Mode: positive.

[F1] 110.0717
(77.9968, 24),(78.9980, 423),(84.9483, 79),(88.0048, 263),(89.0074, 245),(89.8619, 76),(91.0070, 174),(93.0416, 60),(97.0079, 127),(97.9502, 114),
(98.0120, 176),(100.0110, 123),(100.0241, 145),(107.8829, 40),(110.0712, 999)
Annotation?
Ion formula probably C5H8N3+. This scan alone may not settle the call. Observed at 599 s.

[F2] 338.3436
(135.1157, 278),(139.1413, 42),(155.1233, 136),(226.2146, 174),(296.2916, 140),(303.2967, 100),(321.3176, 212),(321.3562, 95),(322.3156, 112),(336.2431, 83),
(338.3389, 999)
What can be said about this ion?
Ion formula probably C22H44NO+. This scan alone may not settle the call. Observed at 595 s.

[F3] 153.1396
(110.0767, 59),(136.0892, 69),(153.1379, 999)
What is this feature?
Ion formula probably C9H17N2+. This scan alone may not settle the call. Observed at 594 s.

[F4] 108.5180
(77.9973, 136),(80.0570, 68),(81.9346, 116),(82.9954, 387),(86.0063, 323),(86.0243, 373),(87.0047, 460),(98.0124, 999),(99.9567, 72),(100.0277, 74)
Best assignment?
Reads as inorganic or metal-containing ion. This scan alone may not settle the call. Observed at 600 s.

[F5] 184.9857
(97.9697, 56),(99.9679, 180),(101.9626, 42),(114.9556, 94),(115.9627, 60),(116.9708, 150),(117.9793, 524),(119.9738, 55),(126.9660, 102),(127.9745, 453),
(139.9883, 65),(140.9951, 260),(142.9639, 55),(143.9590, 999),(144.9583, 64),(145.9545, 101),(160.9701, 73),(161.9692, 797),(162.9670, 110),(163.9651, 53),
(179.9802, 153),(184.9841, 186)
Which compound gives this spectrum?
Reads as inorganic or metal-containing ion. Observed at 600 s.

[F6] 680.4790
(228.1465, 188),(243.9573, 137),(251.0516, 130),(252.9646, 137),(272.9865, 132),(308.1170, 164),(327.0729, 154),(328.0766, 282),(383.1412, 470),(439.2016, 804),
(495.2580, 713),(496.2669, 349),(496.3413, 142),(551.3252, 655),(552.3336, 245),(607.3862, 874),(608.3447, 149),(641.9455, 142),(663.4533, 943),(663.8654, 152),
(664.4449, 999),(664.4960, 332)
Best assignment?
Ion formula probably C42H67NO4P+. Observed at 592 s.

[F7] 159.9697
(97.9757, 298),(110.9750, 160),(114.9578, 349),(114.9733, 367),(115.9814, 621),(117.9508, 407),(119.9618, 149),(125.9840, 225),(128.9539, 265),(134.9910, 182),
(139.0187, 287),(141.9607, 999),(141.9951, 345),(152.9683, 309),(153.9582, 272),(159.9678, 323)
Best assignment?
Reads as inorganic or metal-containing ion. This scan alone may not settle the call. Observed at 601 s.

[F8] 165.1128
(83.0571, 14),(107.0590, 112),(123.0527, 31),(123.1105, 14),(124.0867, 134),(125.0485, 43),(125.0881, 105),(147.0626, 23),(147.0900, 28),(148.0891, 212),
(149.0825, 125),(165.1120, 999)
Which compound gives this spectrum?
Ion formula probably C8H13N4+. This scan alone may not settle the call. Observed at 598 s.

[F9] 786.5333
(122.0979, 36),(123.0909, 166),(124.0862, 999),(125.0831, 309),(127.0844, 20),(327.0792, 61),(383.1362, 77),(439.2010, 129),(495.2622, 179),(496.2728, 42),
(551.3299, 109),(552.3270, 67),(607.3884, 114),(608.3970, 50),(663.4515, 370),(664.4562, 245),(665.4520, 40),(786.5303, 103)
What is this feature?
Low-mass fragments fit 124.0862 C6H10N3+, 123.0909 C7H11N2+. Observed at 591 s.

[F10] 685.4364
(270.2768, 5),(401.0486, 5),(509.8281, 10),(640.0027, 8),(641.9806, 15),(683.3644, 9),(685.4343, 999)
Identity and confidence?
The ion is C42H63NaO4P+. This ion alone may not settle the call. Observed at 588 s.

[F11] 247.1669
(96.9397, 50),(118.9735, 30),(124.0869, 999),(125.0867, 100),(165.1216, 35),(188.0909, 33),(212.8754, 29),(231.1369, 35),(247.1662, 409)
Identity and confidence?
Ion formula probably C12H19N6+. This scan alone may not settle the call. Observed at 599 s.
Fragment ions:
  247.1662 = C12H19N6+ (precursor)
  124.0869 = C6H10N3+

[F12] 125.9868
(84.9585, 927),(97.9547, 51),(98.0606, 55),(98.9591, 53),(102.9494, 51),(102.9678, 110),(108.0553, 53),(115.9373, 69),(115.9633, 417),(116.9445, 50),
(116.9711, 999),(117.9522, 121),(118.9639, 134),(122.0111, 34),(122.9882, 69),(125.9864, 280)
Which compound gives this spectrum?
Reads as inorganic or metal-containing ion. Observed at 601 s.

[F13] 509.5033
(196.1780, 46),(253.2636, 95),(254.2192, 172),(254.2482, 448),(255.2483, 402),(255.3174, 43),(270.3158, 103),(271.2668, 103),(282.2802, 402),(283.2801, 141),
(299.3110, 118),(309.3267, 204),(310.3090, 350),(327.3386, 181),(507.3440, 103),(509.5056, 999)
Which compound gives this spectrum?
C32H65N2O2+; most likely C32H64N2O2 as [M+H]+. No structure assigned. Class: Fatty Acyls. Observed at 583 s.
Chance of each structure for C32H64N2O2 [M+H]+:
  N-[2-(tetradecanoylamino)ethyl]hexadecanamide, CCCCCCCCCCCCCCCC(=O)NCCNC(=O)CCCCCCCCCCCCC: 0.50
  something else: 0.50
Fragment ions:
  509.5056 = C32H65N2O2+ (precursor)
  327.3386 = C20H43N2O+
  310.3090 = C20H40NO+
  309.3267 = C20H41N2+
  282.2802 = C18H36NO+
  270.3158 = C18H40N+
  254.2482 = C16H32NO+
  253.2636 = C16H33N2+

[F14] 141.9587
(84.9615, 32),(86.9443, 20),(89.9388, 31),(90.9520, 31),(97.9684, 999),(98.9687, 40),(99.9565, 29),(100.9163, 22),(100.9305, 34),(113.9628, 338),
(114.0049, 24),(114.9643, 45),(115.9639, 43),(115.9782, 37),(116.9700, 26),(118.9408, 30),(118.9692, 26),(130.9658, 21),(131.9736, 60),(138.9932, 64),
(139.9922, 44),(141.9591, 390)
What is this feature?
Reads as inorganic or metal-containing ion. Observed at 601 s.

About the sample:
Species: Homo sapiens
MS platform: maXis
Dentition stage: Primary
Clinical group: severe dental caries
Method: C18 reverse phase, ESI positive, maXis
Extract: methanol-water (4:1)
Material: saliva
Study: Children Saliva
Keywords: Saliva Childhood Caries Health
Accession: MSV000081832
